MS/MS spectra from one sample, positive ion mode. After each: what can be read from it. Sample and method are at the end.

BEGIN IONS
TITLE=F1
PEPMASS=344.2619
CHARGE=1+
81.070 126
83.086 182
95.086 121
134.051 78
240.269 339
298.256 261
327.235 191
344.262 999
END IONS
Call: The ion is C19H38NO2S+. It comes off at 3.0 min. Energy setting: 25.

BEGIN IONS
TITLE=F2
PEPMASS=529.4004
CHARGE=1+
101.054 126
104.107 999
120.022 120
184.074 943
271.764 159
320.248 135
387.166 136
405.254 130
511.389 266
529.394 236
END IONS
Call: Fragments with one fitting formula: 104.107 C5H14NO+. Commonly read as 104.107 (choline), though other structures fit. Ranked ion formulas (unconfirmed): C32H53N2O4+ (57% of fragment height). The first would be C32H52N2O4 as [M+H]+. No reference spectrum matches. It comes off at 3.1 min. Energy setting: 25.

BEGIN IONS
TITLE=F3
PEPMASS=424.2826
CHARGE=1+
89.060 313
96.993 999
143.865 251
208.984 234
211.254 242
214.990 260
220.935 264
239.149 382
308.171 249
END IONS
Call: Fragments with one fitting formula: 89.060 C4H9O2+. Commonly read as 89.060 (polyethylene glycol unit), though other structures fit. Ranked ion formulas (unconfirmed): C20H43NO6P+ (52% of fragment height). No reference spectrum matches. It comes off at 3.1 min. Energy setting: 25.

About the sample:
Sample origin: Homo sapiens
Mass spectrometer: Thermo Q Exactive Orbitrap
This injection: a blank or control run
Method: positive ion mode
Extract: methanol-chloroform lipid extraction
Strain: RCC4
Material: renal cancer cells
Medium: DMEM with 10% fetal bovine serum
Genotype: control shRNA (shNC)
Dataset: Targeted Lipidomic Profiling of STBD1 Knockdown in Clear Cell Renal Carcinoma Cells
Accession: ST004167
